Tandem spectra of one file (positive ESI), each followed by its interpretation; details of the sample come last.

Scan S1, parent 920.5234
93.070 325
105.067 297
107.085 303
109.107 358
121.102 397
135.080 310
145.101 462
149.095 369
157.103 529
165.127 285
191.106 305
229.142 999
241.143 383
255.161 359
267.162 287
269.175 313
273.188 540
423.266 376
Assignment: Best ion formula, uncertain: C45H78NO18+. A better scan would help confirm this. RT 260 s.
Fragment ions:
- 93.070: C7H9+
- 107.085: C8H11+
- 135.080: C9H11O+
- 145.101: C11H13+
- 149.095: C10H13O+
- 165.127: C11H17O+
- 191.106: C12H15O2+
- 229.142: C12H21O4+
- 241.143: C13H21O4+
- 255.161: C17H21NO+•
- 269.175: C18H23NO+•
- 423.266: C31H35O+

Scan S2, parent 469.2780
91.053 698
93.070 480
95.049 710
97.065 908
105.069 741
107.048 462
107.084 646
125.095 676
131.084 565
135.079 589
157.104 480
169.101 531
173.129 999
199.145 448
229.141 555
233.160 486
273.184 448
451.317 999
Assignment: Best ion formula, uncertain: C25H41O8+. RT 272 s.

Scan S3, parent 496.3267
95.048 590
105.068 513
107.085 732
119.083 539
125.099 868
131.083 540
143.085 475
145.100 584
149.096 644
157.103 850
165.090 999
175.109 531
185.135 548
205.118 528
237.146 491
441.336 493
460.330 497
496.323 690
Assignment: Best ion formula, uncertain: C27H46NO7+. RT 268 s.

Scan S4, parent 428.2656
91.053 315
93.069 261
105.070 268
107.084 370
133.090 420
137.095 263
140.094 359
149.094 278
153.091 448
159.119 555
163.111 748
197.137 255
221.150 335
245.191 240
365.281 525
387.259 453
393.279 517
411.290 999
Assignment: By mass alone: 163.111 C11H15O+, 153.091 C9H13O2+, 107.084 C8H11+, 105.070 C8H9+, 93.069 C7H9+, 91.053 C7H7+. RT 253 s.

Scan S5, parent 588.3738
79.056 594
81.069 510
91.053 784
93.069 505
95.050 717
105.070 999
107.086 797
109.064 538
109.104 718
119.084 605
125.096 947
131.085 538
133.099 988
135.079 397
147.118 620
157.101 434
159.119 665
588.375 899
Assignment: By mass alone: 157.101 C12H13+, 131.085 C10H11+, 125.096 C8H13O+, 107.086 C8H11+, 105.070 C8H9+, 93.069 C7H9+, 81.069 C6H9+. RT 269 s.

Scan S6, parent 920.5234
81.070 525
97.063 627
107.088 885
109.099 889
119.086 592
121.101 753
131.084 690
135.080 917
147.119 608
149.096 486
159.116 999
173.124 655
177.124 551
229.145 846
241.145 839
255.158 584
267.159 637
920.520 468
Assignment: Best ion formula, uncertain: C45H78NO18+. A better scan would help confirm this. RT 261 s.

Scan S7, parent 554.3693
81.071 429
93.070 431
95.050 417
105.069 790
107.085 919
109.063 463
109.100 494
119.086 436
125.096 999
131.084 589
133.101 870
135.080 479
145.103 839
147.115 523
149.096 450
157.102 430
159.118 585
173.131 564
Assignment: Best ion formula, uncertain: C30H52NO8+. A better scan would help confirm this. RT 260 s.
Fragment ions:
- 93.070: C7H9+
- 95.050: C6H7O+
- 105.069: C8H9+
- 107.085: C8H11+
- 109.100: C8H13+
- 135.080: C9H11O+
- 147.115: C11H15+
- 149.096: C10H13O+
- 173.131: C13H17+

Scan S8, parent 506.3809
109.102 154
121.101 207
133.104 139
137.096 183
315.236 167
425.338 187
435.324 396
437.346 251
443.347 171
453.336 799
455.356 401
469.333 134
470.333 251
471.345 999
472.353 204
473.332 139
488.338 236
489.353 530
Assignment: Best ion formula, uncertain: C30H52NO5+. RT 269 s.
Fragment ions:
- 137.096: C9H13O+
- 425.338: C29H45O2+
- 435.324: C30H43O2+
- 437.346: C26H47NO4+•
- 453.336: C30H45O3+
- 471.345: C30H47O4+
- 472.353: C30H48O4+•
- 489.353: C30H49O5+

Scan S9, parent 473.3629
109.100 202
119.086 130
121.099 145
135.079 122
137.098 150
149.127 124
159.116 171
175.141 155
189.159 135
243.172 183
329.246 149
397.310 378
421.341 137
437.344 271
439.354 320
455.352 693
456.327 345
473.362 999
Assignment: Composition C30H49O4+; not identified further. RT 259 s.

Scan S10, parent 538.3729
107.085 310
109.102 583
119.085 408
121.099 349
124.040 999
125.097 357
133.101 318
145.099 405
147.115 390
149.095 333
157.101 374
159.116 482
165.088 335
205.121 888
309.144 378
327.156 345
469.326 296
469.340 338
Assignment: Best ion formula, uncertain: C30H52NO7+. RT 264 s.

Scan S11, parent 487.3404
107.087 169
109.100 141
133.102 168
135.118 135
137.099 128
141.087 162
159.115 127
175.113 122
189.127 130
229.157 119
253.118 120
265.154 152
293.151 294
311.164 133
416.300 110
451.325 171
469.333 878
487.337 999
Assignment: Composition C30H47O5+; not identified further. RT 262 s.

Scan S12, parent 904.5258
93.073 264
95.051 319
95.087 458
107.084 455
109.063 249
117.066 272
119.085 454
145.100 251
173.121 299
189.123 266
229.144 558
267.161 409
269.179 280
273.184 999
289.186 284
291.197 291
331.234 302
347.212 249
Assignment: Best ion formula, uncertain: C45H78NO17+. RT 262 s.

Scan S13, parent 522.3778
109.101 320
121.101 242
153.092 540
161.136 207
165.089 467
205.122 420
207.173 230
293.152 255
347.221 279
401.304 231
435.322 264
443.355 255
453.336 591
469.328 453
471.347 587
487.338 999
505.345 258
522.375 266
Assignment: Best ion formula, uncertain: C30H52NO6+. RT 271 s.
Fragment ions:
- 109.101: C8H13+
- 165.089: C10H13O2+
- 205.122: C13H17O2+
- 207.173: C14H23O+
- 347.221: C21H31O4+
- 401.304: C26H41O3+
- 469.328: C30H45O4+
- 487.338: C30H47O5+
- 522.375: precursor

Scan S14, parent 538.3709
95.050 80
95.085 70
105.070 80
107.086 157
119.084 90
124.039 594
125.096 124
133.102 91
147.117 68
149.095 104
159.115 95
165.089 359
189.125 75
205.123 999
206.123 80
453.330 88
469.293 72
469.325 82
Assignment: Best ion formula, uncertain: C30H52NO7+. A better scan would help confirm this. RT 273 s.

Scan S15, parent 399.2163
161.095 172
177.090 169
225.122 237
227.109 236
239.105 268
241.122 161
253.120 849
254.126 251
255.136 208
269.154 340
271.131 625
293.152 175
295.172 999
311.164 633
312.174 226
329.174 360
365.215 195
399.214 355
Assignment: Best ion formula, uncertain: C24H31O5+. RT 270 s.
Fragment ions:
- 161.095: C11H13O+
- 177.090: C11H13O2+
- 239.105: C16H15O2+
- 241.122: C16H17O2+
- 253.120: C17H17O2+
- 255.136: C17H19O2+
- 271.131: C17H19O3+
- 293.152: C20H21O2+
- 311.164: C20H23O3+
- 329.174: C20H25O4+
- 399.214: precursor

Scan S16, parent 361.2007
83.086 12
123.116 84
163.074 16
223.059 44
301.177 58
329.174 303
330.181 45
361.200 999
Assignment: Ion C21H29O5+, likely [M+H]+ of C21H28O5; structure open. RT 272 s.
Fragment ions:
- 83.086: C6H11+
- 123.116: C9H15+
- 163.074: C10H11O2+
- 223.059: C11H11O5+
- 301.177: C19H25O3+
- 329.174: C20H25O4+
- 330.181: C20H26O4+•
- 361.200: precursor

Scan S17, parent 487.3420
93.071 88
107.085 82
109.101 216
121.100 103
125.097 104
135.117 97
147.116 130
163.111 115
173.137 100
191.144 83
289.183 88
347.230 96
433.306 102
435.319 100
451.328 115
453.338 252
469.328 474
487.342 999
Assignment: By mass alone: 147.116 C11H15+, 107.085 C8H11+. RT 272 s.

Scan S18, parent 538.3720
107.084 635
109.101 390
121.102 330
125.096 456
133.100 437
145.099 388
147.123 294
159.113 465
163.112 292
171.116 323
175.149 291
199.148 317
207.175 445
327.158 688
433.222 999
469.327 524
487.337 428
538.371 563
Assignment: Best ion formula, uncertain: C30H52NO7+. RT 255 s.

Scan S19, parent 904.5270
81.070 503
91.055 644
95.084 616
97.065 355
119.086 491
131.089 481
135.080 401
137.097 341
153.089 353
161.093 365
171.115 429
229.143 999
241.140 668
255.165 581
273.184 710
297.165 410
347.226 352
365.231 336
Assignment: By mass alone: 135.080 C9H11O+, 97.065 C6H9O+, 81.070 C6H9+. RT 265 s.

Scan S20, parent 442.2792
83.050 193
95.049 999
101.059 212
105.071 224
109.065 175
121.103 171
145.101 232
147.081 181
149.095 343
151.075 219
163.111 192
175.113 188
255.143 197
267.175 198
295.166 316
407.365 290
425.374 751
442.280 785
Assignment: By mass alone: 163.111 C11H15O+, 151.075 C9H11O2+, 149.095 C10H13O+, 145.101 C11H13+, 109.065 C7H9O+, 101.059 C5H9O2+. RT 273 s.

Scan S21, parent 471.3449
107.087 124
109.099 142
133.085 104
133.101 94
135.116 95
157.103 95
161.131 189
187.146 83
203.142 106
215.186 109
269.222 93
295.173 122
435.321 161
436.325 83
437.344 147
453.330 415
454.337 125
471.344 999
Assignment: Best ion formula, uncertain: C30H47O4+. RT 258 s.

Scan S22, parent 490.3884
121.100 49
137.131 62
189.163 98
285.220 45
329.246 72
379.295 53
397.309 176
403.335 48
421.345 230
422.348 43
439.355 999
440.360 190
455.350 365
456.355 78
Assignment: Composition C30H52NO4+; not identified further. RT 254 s.

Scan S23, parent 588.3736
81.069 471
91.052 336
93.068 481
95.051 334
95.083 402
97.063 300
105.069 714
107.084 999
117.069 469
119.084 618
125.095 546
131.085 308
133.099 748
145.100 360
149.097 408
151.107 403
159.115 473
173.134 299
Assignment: By mass alone: 151.107 C5H15N2O3+, 145.100 C11H13+, 131.085 C10H11+, 119.084 C9H11+, 117.069 C9H9+, 107.084 C8H11+, 105.069 C8H9+, 81.069 C6H9+. RT 254 s.

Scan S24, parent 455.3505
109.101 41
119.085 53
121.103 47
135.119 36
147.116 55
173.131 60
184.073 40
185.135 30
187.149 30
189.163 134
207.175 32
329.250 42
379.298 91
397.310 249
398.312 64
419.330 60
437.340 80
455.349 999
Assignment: Composition C30H47O3+; not identified further. A better scan would help confirm this. RT 253 s.
Fragment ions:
- 109.101: C8H13+
- 119.085: C9H11+
- 147.116: C11H15+
- 173.131: C13H17+
- 189.163: C14H21+
- 379.298: C27H39O+
- 419.330: C30H43O+
- 437.340: C30H45O2+
- 455.349: precursor

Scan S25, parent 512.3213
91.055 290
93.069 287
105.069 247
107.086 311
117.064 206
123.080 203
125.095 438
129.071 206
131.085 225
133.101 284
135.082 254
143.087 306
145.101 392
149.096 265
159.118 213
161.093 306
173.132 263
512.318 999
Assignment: Best ion formula, uncertain: C27H46NO8+. RT 267 s.

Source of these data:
Source: Euphorbia amygdaloides
Acquired on: Maxis II q-TOF
Study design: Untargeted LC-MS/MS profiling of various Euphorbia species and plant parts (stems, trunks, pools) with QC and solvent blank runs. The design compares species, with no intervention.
Preparation in this study: Plant extracts analysed on a Maxis II q-TOF with MS2 acquisition; solvent blanks and pooled QC injections interspersed.
Dataset: Various plant parts
Repository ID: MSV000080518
